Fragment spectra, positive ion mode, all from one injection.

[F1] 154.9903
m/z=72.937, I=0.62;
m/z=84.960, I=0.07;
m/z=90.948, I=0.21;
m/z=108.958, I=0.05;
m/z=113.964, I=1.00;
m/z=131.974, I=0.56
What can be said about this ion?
Likely inorganic or metal-containing ion. Confidence 0.80. Retention 241 s.

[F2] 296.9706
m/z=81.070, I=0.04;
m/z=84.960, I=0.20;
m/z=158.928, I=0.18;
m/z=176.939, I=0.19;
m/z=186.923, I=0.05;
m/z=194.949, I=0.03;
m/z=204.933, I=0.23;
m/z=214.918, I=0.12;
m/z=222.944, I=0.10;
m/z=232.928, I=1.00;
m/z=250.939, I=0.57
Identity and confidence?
Likely inorganic or metal-containing ion. Confidence 0.80. Retention 255 s.

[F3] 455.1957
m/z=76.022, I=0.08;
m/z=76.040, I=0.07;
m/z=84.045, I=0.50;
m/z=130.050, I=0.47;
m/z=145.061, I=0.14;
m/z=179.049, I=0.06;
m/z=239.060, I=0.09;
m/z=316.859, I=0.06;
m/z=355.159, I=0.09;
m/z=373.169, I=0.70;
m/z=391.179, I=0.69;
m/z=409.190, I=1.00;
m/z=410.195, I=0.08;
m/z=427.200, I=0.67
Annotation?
Tentative formulas, best first: C28H27N2O4+ (score 0.44, explains 74%); C20H31N4O6S+ (score 0.23, explains 84%). Mass differences fit CO to 427.200, CH2O2 to 409.190, CH2O2 + H2O to 391.179. Fragments with one fitting formula: 145.061 C5H9N2O3+, 130.050 C5H8NO3+, 84.045 C4H6NO+. Retention 233 s.

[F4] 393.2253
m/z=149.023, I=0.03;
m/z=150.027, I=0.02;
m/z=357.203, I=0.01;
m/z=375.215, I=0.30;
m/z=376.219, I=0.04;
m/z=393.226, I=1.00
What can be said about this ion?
[M+Na]+ of C20H34O6; best candidate, uncertain: 6-keto-PGF1a, CCCCCC(O)C=CC1C(O)CC(O)C1CC(=O)CCCCC(=O)O. Class: Fatty Acyls. Confidence 0.64. Retention 231 s.
Chance of each structure for C20H34O6 [M+Na]+: 6-keto-PGF1a, CCCCCC(O)C=CC1C(O)CC(O)C1CC(=O)CCCCC(=O)O: 0.64 | TXB2, CCCCCC(O)C=CC1OC(O)CC(O)C1CC=CCCCC(=O)O: 0.12 | 19R-Hydroxy-PGE1, CC(O)CCCC(O)C=CC1C(O)CC(=O)C1CCCCCCC(=O)O: 0.06 | other: 0.18
Peaks: m/z 149.023 C8H5O3+ | m/z 375.215 C20H32NaO5+ (loss of H2O) | m/z 393.226 C20H34NaO6+ (precursor)

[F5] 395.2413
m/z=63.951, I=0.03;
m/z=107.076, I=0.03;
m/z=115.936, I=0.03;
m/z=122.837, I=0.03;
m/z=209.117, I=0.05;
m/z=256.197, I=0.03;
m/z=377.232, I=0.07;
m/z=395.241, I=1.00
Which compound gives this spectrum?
Ion formula C20H36NaO6+; adduct and structure open. A better scan would help confirm this. Retention 240 s.

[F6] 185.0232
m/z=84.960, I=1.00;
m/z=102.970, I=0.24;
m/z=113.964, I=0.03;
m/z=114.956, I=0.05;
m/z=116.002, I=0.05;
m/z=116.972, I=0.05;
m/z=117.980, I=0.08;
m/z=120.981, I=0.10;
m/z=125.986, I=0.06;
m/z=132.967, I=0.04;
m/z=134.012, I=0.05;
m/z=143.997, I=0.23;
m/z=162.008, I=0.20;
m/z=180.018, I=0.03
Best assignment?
Probably not a sample metabolite as such: calcium adduct ion, CaC5H9N2O3+. Confidence 0.93. Retention 215 s.

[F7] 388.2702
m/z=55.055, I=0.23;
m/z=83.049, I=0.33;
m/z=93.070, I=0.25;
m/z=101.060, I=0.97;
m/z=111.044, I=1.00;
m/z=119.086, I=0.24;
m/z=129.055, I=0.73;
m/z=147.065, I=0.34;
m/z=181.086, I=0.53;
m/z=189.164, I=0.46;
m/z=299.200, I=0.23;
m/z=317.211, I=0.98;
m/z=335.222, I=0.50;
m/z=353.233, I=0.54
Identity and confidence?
[M+NH4]+ of C20H34O6; best candidate, uncertain: 6-keto-PGF1a, CCCCCC(O)C=CC1C(O)CC(O)C1CC(=O)CCCCC(=O)O. Class: Fatty Acyls. Confidence 0.60. Retention 232 s.
Chance of each structure for C20H34O6 [M+NH4]+: 6-keto-PGF1a, CCCCCC(O)C=CC1C(O)CC(O)C1CC(=O)CCCCC(=O)O: 0.60 | CCCCCC(O)C=CC1C(O)CC2OC(C(O)CCCC(=O)O)CC21: 0.05 | CCCCCC=CCC(O)C=CC(O)C1CC(O)C(CCCC(=O)O)O1: 0.04 | other: 0.31
Peaks: m/z 55.055 C4H7+ | m/z 83.049 C5H7O+ | m/z 93.070 C7H9+ | m/z 101.060 C5H9O2+ | m/z 111.044 C6H7O2+ | m/z 119.086 C9H11+ | m/z 129.055 C6H9O3+ | m/z 147.065 C6H11O4+ | m/z 181.086 C10H13O3+ | m/z 189.164 C14H21+ | m/z 299.200 C20H27O2+ (loss of H11NO4) | m/z 317.211 C20H29O3+ (loss of H9NO3) | m/z 335.222 C20H31O4+ (loss of 2 H2O + NH3) | m/z 353.233 C20H33O5+ (loss of H2O + NH3)

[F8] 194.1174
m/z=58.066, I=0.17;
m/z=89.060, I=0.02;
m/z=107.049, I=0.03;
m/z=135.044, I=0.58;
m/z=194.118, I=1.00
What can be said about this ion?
[M]+ of C11H16NO2; best candidate, uncertain: (4-carboxyphenyl)methyl-trimethylazanium, C[N+](C)(C)Cc1ccc(C(=O)O)cc1. Confidence 0.58. Retention 223 s.
Chance of each structure for C11H16NO2 [M]+: (4-carboxyphenyl)methyl-trimethylazanium, C[N+](C)(C)Cc1ccc(C(=O)O)cc1: 0.58 | (3-carboxyphenyl)methyl-trimethylazanium, C[N+](C)(C)Cc1cccc(C(=O)O)c1: 0.06 | other: 0.36
Peaks: m/z 58.066 C3H8N+ | m/z 107.049 C7H7O+ (loss of C4H9NO) | m/z 135.044 C8H7O2+ (loss of C3H9N) | m/z 194.118 C11H16NO2+ (precursor)

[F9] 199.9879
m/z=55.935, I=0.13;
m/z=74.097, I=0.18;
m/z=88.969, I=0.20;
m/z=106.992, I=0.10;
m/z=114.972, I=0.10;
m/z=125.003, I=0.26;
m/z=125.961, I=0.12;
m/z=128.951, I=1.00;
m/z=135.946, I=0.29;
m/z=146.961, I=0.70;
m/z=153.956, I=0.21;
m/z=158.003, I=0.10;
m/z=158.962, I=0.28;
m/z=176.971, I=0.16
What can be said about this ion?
Likely inorganic or metal-containing ion. Confidence 0.80. Retention 237 s.

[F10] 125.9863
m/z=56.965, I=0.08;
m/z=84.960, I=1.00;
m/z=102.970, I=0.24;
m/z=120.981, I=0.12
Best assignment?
Probably not a sample metabolite as such: calcium adduct ion, CaC3H4NO2+. Confidence 0.65. Retention 250 s.

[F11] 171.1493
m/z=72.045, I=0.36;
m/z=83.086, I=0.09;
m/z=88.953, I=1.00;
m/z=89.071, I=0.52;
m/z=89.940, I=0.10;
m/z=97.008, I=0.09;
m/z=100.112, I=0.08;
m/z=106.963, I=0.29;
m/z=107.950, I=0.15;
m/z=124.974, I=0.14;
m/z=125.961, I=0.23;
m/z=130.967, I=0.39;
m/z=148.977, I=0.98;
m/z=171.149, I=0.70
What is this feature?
Ion formula C9H19N2O+; adduct and structure open. A better scan would help confirm this. Much of the strong signal is not assigned to this ion. Retention 218 s.

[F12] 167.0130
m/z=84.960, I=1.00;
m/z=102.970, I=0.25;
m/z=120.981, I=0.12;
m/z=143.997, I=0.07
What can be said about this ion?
Likely inorganic or metal-containing ion. Confidence 0.80. Retention 232 s.

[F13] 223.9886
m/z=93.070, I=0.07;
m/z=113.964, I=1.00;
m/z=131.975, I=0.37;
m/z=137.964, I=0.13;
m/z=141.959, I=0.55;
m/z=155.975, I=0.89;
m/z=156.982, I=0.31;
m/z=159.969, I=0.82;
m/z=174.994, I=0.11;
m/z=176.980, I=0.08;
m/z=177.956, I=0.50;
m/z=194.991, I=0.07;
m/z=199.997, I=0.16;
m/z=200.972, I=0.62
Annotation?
Likely inorganic or metal-containing ion. Confidence 0.80. Retention 212 s.

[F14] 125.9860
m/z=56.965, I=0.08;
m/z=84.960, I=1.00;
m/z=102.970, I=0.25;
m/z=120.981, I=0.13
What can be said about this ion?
Probably not a sample metabolite as such: calcium adduct ion, CaC3H4NO2+. Confidence 0.65. Retention 219 s.

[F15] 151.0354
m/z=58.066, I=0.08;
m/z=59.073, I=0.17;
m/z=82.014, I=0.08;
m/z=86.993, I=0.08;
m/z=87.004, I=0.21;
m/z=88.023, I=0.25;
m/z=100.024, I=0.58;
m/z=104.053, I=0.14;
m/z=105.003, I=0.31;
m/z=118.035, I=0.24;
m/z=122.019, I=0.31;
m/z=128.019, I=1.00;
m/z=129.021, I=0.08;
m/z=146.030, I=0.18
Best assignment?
Probably not a sample metabolite as such: magnesium adduct ion, MgC5H7N2O2+. Confidence 0.64. Retention 236 s.

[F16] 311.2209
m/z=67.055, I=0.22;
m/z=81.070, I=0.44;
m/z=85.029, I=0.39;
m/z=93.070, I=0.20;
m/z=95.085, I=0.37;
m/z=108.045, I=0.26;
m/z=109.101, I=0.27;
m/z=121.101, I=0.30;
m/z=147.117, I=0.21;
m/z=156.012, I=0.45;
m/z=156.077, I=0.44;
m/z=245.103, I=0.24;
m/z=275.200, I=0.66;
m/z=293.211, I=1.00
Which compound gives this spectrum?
Best ion formula, uncertain: C18H31O4+. Confidence 0.86. Retention 255 s.
Peaks: m/z 67.055 C5H7+ | m/z 81.070 C6H9+ | m/z 85.029 C4H5O2+ | m/z 93.070 C7H9+ | m/z 95.085 C7H11+ | m/z 109.101 C8H13+ | m/z 121.101 C9H13+ | m/z 147.117 C11H15+ | m/z 275.200 C18H27O2+ (loss of 2 H2O) | m/z 293.211 C18H29O3+ (loss of H2O)

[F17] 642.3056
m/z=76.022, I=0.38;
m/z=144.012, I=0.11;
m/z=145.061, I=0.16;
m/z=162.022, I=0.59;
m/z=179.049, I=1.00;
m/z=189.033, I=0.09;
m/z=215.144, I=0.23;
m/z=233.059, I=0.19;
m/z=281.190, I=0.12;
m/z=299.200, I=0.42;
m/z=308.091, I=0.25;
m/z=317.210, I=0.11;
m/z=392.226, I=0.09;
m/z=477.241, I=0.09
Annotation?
Tentatively prostaglandin A2-S-(R)-glutathione, CCCCCC(O)C=CC1C(SCC(NC(=O)CCC(N)C(=O)O)C(=O)NCC(=O)O)CC(=O)C1CC=CCCCC(=O)O or a related isomer (C30H47N3O10S, [M+H]+). Class: Carboxylic acids and derivatives. Confidence 0.52. Retention 242 s.
Chance of each structure for C30H47N3O10S [M+H]+: prostaglandin J2-S-(S)-glutathione, CCCCCC(O)C=CC1C(=O)CC(SCC(NC(=O)CCC(N)C(=O)O)C(=O)NCC(=O)O)C1CC=CCCCC(=O)O: 0.28 | prostaglandin A2-S-(R)-glutathione, CCCCCC(O)C=CC1C(SCC(NC(=O)CCC(N)C(=O)O)C(=O)NCC(=O)O)CC(=O)C1CC=CCCCC(=O)O: 0.20 | other: 0.52
Peaks: m/z 76.022 C2H6NS+ | m/z 144.012 C5H6NO2S+ | m/z 145.061 C5H9N2O3+ | m/z 162.022 C5H8NO3S+ | m/z 215.144 C15H19O+ | m/z 299.200 C20H27O2+ | m/z 317.210 C18H27N3O2+• | m/z 392.226 C22H34NO3S+

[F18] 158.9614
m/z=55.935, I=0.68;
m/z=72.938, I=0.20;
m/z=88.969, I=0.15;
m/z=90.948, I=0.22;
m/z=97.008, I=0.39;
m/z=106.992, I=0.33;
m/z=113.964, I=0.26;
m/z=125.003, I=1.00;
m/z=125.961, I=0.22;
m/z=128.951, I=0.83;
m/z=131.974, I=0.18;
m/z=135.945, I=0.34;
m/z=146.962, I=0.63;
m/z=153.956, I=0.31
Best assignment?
Likely inorganic or metal-containing ion. Confidence 0.80. Retention 242 s.

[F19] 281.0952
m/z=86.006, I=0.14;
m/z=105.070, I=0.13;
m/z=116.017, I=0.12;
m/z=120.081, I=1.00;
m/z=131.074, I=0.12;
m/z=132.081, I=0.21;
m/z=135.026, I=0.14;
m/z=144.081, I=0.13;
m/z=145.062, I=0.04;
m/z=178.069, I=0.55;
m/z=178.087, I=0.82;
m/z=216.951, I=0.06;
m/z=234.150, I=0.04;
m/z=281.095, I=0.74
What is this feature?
Best ion formula, uncertain: C13H17N2O3S+. The call may need more than this one scan. Confidence 0.54. Retention 212 s.
Peaks: m/z 86.006 C3H4NS+ | m/z 105.070 C8H9+ | m/z 116.017 C4H6NOS+ | m/z 120.081 C8H10N+ | m/z 131.074 C9H9N+• | m/z 132.081 C9H10N+ | m/z 135.026 C8H7S+ | m/z 144.081 C10H10N+ | m/z 145.062 C5H9N2O3+ | m/z 178.069 C10H12NS+ | m/z 178.087 C10H12NO2+ | m/z 281.095 C13H17N2O3S+ (precursor)

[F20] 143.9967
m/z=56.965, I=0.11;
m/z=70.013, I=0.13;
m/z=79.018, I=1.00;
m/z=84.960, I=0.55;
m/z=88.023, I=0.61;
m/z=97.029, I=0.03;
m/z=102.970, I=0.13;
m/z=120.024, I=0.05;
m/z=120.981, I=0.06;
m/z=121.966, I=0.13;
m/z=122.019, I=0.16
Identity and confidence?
Likely inorganic or metal-containing ion. A better scan would help confirm this. Confidence 0.78. Retention 225 s.

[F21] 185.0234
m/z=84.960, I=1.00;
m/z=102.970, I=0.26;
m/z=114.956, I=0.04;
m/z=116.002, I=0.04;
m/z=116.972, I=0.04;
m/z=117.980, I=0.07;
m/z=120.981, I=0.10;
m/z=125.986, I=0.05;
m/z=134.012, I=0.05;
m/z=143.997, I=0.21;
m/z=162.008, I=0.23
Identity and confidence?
Probably not a sample metabolite as such: calcium adduct ion, CaC5H9N2O3+. Confidence 0.93. Retention 248 s.

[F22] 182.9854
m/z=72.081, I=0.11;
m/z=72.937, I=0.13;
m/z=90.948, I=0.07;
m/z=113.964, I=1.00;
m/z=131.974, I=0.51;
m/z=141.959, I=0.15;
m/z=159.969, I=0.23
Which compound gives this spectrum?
Likely inorganic or metal-containing ion. Confidence 0.80. Retention 228 s.

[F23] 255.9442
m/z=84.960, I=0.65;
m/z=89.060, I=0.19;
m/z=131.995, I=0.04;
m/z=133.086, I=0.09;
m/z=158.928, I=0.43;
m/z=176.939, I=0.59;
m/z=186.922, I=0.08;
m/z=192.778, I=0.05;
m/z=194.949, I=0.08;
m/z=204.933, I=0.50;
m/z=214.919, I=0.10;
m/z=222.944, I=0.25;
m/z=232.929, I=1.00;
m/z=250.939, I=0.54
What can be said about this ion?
Likely inorganic or metal-containing ion. Confidence 0.80. Retention 236 s.

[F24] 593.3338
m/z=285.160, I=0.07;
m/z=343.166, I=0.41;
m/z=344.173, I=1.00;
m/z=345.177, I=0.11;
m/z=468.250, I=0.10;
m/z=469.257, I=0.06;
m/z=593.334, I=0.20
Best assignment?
Ion C33H45N4O6+, likely [M+H]+ of C33H44N4O6; structure open. Class: Tetrapyrroles and derivatives. Confidence 0.74. Retention 229 s.
Chance of each structure for C33H44N4O6 [M+H]+: CCC1=C(C)C(Cc2[nH]c(C=C3N=C(CC4NC(=O)C(C)C4CC)C(C)=C3CCC(=O)O)c(CCC(=O)O)c2C)NC1=O (in silico): 0.16 | other: 0.84
Peaks: m/z 285.160 C17H21N2O2+ | m/z 343.166 C19H23N2O4+ | m/z 344.173 C19H24N2O4+• | m/z 468.250 C26H34N3O5+ | m/z 593.334 C33H45N4O6+ (precursor)

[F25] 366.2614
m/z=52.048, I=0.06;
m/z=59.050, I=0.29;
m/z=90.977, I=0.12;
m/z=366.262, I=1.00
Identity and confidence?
Ion C19H37NNaO4+, likely [M+Na]+ of C19H37NO4; structure open. This ion alone may not settle the call. Confidence 0.87. Retention 232 s.
Peaks: m/z 59.050 C3H7O+ | m/z 366.262 C19H37NNaO4+ (precursor)

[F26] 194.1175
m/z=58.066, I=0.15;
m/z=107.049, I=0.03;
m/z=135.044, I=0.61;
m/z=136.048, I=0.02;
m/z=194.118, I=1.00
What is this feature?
[M]+ of C11H16NO2; best candidate, uncertain: (4-carboxyphenyl)methyl-trimethylazanium, C[N+](C)(C)Cc1ccc(C(=O)O)cc1. Confidence 0.58. Retention 255 s.
Chance of each structure for C11H16NO2 [M]+: (4-carboxyphenyl)methyl-trimethylazanium, C[N+](C)(C)Cc1ccc(C(=O)O)cc1: 0.58 | (3-carboxyphenyl)methyl-trimethylazanium, C[N+](C)(C)Cc1cccc(C(=O)O)c1: 0.06 | other: 0.36
Peaks: m/z 58.066 C3H8N+ | m/z 107.049 C7H7O+ (loss of C4H9NO) | m/z 135.044 C8H7O2+ (loss of C3H9N) | m/z 194.118 C11H16NO2+ (precursor)

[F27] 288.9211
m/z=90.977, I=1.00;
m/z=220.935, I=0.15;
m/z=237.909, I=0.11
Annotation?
Likely inorganic or metal-containing ion. Confidence 0.80. Retention 229 s.

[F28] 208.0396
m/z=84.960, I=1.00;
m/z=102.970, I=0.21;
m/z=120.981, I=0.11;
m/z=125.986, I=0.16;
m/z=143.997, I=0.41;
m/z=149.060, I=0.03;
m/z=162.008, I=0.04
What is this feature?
Probably not a sample metabolite as such: calcium adduct ion, CaC7H10N3O2+. Confidence 0.80. Retention 245 s.

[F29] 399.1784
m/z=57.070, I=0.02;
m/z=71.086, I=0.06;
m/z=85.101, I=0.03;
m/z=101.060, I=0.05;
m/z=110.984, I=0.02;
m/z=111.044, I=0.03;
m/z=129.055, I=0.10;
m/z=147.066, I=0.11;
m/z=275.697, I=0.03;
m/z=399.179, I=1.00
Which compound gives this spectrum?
Best ion formula, uncertain: C21H28NaO6+. A better scan would help confirm this. Confidence 0.73. Retention 239 s.
Peaks: m/z 57.070 C4H9+ | m/z 71.086 C5H11+ | m/z 85.101 C6H13+ | m/z 101.060 C5H9O2+ | m/z 111.044 C6H7O2+ | m/z 129.055 C6H9O3+ | m/z 147.066 C6H11O4+ | m/z 399.179 C21H28NaO6+ (precursor)
